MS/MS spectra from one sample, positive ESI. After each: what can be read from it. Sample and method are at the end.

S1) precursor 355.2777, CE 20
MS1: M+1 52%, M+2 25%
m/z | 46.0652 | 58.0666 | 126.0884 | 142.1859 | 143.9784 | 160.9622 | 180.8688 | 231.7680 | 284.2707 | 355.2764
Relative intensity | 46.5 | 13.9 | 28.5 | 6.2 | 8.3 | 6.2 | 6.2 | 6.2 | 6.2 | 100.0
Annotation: Low-mass fragments fit 58.0666 C3H8N+, 46.0652 C2H8N+. tR 1264 s.

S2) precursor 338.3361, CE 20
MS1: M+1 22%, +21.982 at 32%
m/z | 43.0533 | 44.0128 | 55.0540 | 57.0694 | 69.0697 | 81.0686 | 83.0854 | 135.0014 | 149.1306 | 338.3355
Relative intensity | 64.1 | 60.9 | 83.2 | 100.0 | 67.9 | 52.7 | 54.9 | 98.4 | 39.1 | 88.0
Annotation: Low-mass fragments fit 83.0854 C6H11+, 69.0697 C5H9+, 57.0694 C4H9+, 55.0540 C4H7+, 43.0533 C3H7+. tR 1256 s.

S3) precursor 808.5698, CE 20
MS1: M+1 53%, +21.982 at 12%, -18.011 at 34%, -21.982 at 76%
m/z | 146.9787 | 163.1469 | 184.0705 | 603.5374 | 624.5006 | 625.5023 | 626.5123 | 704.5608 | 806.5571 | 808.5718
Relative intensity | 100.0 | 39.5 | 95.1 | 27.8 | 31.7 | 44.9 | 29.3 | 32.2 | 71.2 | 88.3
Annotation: No confident match or formula. tR 1261 s.

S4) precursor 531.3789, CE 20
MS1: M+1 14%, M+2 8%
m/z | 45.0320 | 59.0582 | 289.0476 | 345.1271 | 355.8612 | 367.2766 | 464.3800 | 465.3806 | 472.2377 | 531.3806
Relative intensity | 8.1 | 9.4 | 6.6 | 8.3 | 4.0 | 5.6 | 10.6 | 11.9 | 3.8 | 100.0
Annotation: Low-mass fragments fit 59.0582 C2H7N2+, 45.0320 C2H5O+. Formula candidates: C28H55N2O5S+ (score 0.11, explains 62%). tR 1255 s.

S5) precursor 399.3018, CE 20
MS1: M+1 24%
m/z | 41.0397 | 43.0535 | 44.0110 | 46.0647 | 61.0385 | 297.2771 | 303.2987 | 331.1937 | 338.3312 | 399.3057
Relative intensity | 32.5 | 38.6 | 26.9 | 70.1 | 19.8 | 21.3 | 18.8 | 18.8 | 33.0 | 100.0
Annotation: Low-mass fragments fit 46.0647 C2H8N+, 43.0535 C3H7+, 41.0397 C3H5+. tR 1258 s.

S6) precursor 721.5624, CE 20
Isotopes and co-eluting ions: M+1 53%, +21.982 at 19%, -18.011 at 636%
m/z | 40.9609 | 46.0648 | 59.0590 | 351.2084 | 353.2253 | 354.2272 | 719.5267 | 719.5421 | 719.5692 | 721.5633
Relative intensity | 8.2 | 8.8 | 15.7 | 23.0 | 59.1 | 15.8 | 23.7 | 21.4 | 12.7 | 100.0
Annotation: Low-mass fragments fit 59.0590 C2H7N2+, 46.0648 C2H8N+. tR 1258 s.

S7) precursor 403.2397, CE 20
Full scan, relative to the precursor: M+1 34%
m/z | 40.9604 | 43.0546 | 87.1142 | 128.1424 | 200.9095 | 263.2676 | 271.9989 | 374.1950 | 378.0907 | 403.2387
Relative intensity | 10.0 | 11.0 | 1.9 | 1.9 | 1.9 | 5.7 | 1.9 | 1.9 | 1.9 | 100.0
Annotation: Low-mass fragments fit 128.1424 C8H18N+, 43.0546 C3H7+. tR 1258 s.

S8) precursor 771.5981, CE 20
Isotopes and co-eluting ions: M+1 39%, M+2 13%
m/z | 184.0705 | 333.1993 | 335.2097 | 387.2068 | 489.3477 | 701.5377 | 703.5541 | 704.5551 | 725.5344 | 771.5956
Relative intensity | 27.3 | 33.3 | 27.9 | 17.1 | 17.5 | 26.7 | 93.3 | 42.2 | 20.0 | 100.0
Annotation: Unknown. tR 1256 s.

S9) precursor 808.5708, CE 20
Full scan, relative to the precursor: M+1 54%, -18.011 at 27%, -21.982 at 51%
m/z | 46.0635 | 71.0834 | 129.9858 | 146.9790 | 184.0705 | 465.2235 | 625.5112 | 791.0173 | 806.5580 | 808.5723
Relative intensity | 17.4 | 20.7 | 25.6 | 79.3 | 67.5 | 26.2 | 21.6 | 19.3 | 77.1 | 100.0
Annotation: Tentative composition C44H84NNaO8P+. Another ion of the same compound would help confirm this. Estimated probability 0.63. tR 1259 s.

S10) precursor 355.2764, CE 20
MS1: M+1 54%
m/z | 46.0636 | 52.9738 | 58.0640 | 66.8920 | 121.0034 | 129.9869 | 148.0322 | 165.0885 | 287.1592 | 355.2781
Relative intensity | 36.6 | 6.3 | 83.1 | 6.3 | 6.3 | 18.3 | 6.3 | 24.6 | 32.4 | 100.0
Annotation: Low-mass fragments fit 58.0640 C3H8N+, 46.0636 C2H8N+. tR 1262 s.

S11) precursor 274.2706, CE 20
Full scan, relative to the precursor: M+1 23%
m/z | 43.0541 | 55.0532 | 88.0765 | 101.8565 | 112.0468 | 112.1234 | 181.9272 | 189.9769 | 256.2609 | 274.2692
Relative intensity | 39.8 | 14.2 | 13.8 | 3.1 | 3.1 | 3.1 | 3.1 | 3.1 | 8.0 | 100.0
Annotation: Losses from the precursor: H2O to 256.2609. Composition C16H36NO2+; not identified further. This scan alone may not settle the call. Estimated probability 0.94. tR 1261 s.
Candidates, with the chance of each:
0.31 Lauryldiethanolamine, CCCCCCCCCCCCN(CCO)CCO as [M+H]+
0.10 Palmitic acid, CCCCCCCCCCCCCCCC(=O)O as [M+NH4]+
0.59 something else

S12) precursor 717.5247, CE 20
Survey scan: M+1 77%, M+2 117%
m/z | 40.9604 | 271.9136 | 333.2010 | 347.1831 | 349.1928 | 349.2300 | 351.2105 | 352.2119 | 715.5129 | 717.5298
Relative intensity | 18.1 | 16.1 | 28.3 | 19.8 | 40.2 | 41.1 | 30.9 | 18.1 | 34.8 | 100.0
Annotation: Not annotated. tR 1259 s.

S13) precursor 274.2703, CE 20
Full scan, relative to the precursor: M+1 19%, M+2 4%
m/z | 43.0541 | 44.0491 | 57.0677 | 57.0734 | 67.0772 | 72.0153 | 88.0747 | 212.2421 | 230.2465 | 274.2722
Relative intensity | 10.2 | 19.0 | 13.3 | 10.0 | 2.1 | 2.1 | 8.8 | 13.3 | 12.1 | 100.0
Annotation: Tentative composition C16H36NO2+. Estimated probability 0.63. tR 1262 s.
Candidates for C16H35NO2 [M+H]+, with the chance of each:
0.30 Lauryldiethanolamine, CCCCCCCCCCCCN(CCO)CCO
0.70 something else

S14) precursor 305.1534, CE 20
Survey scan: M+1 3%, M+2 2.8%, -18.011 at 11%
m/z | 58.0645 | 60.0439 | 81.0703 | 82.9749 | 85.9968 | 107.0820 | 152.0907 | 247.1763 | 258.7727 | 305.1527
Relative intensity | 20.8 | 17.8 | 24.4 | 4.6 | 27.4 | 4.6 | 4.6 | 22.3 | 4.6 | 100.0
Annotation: Low-mass fragments fit 81.0703 C6H9+, 60.0439 C2H6NO+, 58.0645 C3H8N+. tR 1263 s.

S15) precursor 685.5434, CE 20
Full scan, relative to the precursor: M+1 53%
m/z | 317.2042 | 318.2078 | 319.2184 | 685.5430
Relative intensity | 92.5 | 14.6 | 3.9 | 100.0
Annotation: Ion C45H74NaO3+, likely [M+Na]+ of C45H74O3; structure open. Class: Steroids and steroid derivatives. Estimated probability 0.81. tR 1257 s.

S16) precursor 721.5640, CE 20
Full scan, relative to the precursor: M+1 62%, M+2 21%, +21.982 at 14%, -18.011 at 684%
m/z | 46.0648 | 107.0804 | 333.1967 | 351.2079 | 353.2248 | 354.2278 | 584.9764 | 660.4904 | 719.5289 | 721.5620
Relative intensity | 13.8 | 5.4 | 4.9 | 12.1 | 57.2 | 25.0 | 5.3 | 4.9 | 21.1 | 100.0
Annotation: Low-mass fragments fit 46.0648 C2H8N+. tR 1259 s.

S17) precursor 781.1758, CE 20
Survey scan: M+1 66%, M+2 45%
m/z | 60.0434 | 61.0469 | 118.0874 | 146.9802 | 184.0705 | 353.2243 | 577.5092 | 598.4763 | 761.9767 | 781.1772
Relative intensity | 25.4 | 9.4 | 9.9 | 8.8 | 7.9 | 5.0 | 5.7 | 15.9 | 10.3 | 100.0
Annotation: Low-mass fragments fit 118.0874 C5H12NO2+, 60.0434 C2H6NO+. tR 1259 s.

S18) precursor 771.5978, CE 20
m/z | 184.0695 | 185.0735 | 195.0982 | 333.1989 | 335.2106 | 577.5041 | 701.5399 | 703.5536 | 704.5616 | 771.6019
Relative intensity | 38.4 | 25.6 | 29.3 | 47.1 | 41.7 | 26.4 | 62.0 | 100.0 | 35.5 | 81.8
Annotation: Unassigned. The spectrum may be mixed. tR 1261 s.

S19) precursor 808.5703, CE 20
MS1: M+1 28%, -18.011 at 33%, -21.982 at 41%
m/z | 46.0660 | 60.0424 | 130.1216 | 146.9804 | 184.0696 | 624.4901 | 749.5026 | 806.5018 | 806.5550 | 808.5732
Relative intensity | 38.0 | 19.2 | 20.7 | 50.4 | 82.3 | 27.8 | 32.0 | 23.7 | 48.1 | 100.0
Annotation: Losses from the precursor: C3H9N to 749.5026. Tentative composition C44H84NNaO8P+. Another ion of the same compound would help confirm this. Estimated probability 0.63. tR 1257 s.

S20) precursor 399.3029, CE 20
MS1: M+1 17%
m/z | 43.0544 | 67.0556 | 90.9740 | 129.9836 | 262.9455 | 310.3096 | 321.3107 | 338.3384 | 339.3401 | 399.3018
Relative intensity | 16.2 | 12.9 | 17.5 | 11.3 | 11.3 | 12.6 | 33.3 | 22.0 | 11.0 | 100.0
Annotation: Low-mass fragments fit 67.0556 C5H7+, 43.0544 C3H7+. tR 1257 s.

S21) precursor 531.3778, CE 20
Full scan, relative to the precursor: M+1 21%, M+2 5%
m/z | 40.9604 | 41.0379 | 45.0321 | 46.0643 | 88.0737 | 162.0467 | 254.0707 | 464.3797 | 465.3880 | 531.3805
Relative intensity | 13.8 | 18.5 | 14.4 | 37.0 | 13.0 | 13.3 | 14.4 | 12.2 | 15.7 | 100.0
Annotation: Low-mass fragments fit 88.0737 C4H10NO+, 46.0643 C2H8N+, 45.0321 C2H5O+, 41.0379 C3H5+. Formula candidates: C28H55N2O5S+ (score 0.08, explains 63%). tR 1256 s.

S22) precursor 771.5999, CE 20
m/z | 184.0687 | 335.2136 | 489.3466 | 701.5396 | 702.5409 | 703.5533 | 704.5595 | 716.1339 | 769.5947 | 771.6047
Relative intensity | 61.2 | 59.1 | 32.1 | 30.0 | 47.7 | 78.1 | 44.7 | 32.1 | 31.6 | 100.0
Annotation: No confident match or formula. The spectrum may be mixed. tR 1255 s.

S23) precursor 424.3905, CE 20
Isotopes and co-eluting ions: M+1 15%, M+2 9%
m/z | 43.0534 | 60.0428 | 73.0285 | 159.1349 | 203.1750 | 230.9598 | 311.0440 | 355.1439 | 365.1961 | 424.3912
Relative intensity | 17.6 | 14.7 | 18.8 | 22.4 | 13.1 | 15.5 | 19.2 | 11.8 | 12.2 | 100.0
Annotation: Low-mass fragments fit 73.0285 C3H5O2+, 60.0428 C2H6NO+, 43.0534 C3H7+. tR 1258 s.

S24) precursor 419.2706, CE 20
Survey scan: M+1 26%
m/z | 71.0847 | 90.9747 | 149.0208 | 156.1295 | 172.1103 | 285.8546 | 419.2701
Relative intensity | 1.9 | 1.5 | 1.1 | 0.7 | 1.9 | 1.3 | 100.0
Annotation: Tentative composition C23H40NaO5+. Another ion of the same compound would help confirm this. Estimated probability 0.54. tR 1261 s.

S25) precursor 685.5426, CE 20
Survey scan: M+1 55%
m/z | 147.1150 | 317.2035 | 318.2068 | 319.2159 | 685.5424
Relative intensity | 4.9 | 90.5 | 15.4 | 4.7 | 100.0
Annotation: Ion C45H74NaO3+, likely [M+Na]+ of C45H74O3; structure open. Class: Steroids and steroid derivatives. Estimated probability 0.80. tR 1258 s.

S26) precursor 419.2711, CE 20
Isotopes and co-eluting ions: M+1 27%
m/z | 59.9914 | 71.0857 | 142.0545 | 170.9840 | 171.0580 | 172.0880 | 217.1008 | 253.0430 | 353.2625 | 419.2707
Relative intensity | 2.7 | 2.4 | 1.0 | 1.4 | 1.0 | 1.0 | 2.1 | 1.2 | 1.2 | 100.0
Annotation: Tentative composition C23H40NaO5+. Another ion of the same compound would help confirm this. tR 1259 s.

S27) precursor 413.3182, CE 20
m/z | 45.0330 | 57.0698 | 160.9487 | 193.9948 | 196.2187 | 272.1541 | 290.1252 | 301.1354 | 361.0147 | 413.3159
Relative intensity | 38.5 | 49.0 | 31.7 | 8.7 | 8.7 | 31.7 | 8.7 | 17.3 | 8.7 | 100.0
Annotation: Low-mass fragments fit 57.0698 C4H9+, 45.0330 C2H5O+. The spectrum may be mixed. tR 1261 s.

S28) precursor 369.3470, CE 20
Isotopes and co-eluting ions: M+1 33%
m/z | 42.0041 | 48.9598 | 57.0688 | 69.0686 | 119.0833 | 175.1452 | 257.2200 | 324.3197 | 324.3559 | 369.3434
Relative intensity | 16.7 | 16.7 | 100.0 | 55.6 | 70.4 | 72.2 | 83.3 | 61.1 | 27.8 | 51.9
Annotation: Low-mass fragments fit 69.0686 C5H9+, 57.0688 C4H9+. Formula candidates: C22H45N2O2+ (score 0.48, explains 54%). tR 1264 s.

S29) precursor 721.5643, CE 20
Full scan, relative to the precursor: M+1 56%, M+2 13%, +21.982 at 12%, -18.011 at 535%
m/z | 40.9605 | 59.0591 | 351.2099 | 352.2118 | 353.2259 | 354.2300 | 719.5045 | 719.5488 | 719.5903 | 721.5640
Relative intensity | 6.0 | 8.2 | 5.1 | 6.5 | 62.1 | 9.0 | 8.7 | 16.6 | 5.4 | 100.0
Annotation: Low-mass fragments fit 59.0591 C2H7N2+. tR 1259 s.

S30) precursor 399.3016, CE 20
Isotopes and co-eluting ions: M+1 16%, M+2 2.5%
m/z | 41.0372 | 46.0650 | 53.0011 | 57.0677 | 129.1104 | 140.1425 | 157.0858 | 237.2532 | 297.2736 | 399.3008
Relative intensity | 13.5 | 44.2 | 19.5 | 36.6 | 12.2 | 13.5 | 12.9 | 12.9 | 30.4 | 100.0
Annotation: Losses from the precursor: C6H10O5 to 237.2532. Low-mass fragments fit 140.1425 C9H18N+, 57.0677 C4H9+, 46.0650 C2H8N+, 41.0372 C3H5+. tR 1258 s.

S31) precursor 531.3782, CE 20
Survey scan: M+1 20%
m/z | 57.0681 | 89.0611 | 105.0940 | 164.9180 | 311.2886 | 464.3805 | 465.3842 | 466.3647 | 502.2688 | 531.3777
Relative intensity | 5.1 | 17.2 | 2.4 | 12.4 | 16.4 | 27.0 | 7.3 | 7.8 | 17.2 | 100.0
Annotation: Low-mass fragments fit 89.0611 C4H9O2+, 57.0681 C4H9+. tR 1260 s.

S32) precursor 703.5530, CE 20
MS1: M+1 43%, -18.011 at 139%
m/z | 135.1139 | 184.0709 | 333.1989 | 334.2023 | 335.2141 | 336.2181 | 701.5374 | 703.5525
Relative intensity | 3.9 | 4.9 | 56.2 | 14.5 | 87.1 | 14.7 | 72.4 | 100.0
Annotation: Ion C45H76NaO4+, likely [M+Na]+ of C45H76O4; structure open. This scan alone may not settle the call. Estimated probability 0.70. tR 1255 s.

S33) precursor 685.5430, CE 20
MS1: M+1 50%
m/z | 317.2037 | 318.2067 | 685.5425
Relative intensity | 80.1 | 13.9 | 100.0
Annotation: Ion C45H74NaO3+, likely [M+Na]+ of C45H74O3; structure open. Class: Steroids and steroid derivatives. Estimated probability 0.81. tR 1258 s.

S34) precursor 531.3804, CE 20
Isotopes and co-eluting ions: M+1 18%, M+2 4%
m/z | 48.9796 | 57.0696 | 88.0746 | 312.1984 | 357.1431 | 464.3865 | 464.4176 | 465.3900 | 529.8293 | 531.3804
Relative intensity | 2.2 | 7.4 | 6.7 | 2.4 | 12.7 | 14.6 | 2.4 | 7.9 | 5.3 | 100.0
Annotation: Low-mass fragments fit 88.0746 C4H10NO+, 57.0696 C4H9+. tR 1260 s.

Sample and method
Source: Homo sapiens
Acquired on: Bruker TIMS tof MS
Run details: extract: FASP filtrate; material: urine; factor: Metabolite peak Area; sample source: Urine; chromatography: Reversed phase; Bruker Intensity Solo 1.8 C18-2 (2.1 × 100 mm 1.8 μm 90 Å)
Study: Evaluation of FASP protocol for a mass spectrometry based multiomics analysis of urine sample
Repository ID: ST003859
